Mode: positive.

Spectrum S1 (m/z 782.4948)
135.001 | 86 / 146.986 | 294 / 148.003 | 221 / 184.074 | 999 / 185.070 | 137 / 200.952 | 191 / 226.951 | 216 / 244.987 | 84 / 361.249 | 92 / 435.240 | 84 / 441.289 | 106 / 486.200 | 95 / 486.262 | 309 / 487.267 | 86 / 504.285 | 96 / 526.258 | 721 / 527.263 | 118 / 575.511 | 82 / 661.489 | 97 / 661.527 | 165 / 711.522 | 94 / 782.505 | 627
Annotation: A weak lead: PC 34:5;O3, C42H74NO11P, [M+H-H2O]+. Observed at 514 s.
Peak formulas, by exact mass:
- 184.074 C5H15NO4P+
- 361.249 C19H38O4P+
- 435.240 C24H35O7+
- 486.262 C24H41NO7P+
- 526.258 C26H41NO8P+
- 782.505 C42H73NO10P+ (precursor)

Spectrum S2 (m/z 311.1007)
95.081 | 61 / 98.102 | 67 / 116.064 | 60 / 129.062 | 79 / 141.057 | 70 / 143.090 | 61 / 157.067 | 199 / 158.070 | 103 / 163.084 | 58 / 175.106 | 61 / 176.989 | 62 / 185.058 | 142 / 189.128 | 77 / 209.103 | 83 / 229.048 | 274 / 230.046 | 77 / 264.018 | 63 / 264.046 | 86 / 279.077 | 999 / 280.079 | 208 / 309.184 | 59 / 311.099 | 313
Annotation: Composition C15H14F3N2O2+; not identified further. A better scan would help confirm this. Observed at 212 s.

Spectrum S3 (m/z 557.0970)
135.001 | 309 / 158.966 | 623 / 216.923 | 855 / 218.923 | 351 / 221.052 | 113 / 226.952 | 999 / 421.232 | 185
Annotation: Likely inorganic or metal-containing ion. Observed at 562 s.

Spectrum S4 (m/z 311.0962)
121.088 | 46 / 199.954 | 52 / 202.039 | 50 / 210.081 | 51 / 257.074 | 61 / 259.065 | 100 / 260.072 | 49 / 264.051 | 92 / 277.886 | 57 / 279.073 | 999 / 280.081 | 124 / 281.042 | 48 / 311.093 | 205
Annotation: Tentatively COC(=O)c1cccnc1Nc1cccc(C(F)(F)F)c1C (C15H13F3N2O2, [M+H]+). Observed at 7 s.
Peak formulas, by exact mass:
- 279.073 C14H10F3N2O+ loss of CH4O
Possible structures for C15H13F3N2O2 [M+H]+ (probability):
- 0.68 COC(=O)c1cccnc1Nc1cccc(C(F)(F)F)c1C
- 0.32 none of these

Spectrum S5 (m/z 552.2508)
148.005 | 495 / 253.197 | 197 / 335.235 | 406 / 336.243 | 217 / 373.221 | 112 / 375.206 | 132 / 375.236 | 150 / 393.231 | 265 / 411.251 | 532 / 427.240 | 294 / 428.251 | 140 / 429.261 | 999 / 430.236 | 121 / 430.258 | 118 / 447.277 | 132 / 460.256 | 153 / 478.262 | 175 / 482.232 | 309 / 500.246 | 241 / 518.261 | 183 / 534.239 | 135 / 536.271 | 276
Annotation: Neutral losses: H2O to 534.239. Tentative formulas, best first: C30H38N3O5S+ (95% of fragment height). Observed at 238 s.

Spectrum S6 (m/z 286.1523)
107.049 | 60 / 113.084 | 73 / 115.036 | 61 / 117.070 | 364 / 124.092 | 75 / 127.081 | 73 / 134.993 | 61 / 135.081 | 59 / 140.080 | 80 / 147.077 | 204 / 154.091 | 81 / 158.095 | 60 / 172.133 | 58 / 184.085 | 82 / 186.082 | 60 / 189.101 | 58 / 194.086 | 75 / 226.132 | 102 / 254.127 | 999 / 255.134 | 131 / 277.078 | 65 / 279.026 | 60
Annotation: Neutral losses: CH4O to 254.127, C2H4O2 to 226.132. Small ions: 135.081 C9H11O+, 117.070 C9H9+. Observed at 204 s.

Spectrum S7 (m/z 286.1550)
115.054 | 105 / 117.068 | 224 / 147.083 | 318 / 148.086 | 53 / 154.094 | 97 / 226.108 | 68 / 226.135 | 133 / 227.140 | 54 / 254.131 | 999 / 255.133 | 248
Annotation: Ion formula probably C16H20N3O2+. Observed at 237 s.
Peak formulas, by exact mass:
- 115.054 C9H7+
- 226.135 C14H16N3+ loss of C2H4O2
- 254.131 C15H16N3O+ loss of CH4O

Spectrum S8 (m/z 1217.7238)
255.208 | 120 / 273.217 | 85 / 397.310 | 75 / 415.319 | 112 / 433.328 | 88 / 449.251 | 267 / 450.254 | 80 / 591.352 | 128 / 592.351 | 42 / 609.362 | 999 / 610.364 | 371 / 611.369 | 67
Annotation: Ion formula probably C66H105O20+. This ion alone may not settle the call. Some main peaks are unassigned, so the spectrum may be mixed. Observed at 329 s.

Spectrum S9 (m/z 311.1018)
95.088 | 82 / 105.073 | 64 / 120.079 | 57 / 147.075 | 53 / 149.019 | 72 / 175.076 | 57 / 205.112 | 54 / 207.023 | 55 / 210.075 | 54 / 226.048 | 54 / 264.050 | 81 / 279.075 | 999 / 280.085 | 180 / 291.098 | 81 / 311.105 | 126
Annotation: Ion formula probably C15H14F3N2O2+. A better scan would help confirm this. Observed at 113 s.
Peak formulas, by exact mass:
- 149.019 C9H3F2+
- 175.076 C11H11O2+
- 279.075 C14H10F3N2O+ loss of CH4O
Possible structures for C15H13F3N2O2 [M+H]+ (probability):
- 0.42 COC(=O)c1cccnc1Nc1cccc(C(F)(F)F)c1C
- 0.58 none of these

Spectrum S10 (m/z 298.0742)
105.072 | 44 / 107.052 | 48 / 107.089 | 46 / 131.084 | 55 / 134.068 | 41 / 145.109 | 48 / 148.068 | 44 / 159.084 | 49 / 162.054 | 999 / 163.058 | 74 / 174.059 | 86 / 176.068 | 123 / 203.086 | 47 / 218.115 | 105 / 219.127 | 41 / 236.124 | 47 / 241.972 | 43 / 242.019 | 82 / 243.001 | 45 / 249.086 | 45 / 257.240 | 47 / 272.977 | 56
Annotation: Tentative formulas, best first: C13H16NO5S+ (54% of fragment height). If right, neutral C13H15NO5S, [M+H]+. Assuming C13H16NO5S+: peaks explained: 174.059 C7H12NO2S+, 162.054 C9H8NO2+, 131.084 C10H11+, 107.052 C4H11OS+. Observed at 212 s.

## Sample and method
Source given for the study: animalia
Instrument: maXis
Preparation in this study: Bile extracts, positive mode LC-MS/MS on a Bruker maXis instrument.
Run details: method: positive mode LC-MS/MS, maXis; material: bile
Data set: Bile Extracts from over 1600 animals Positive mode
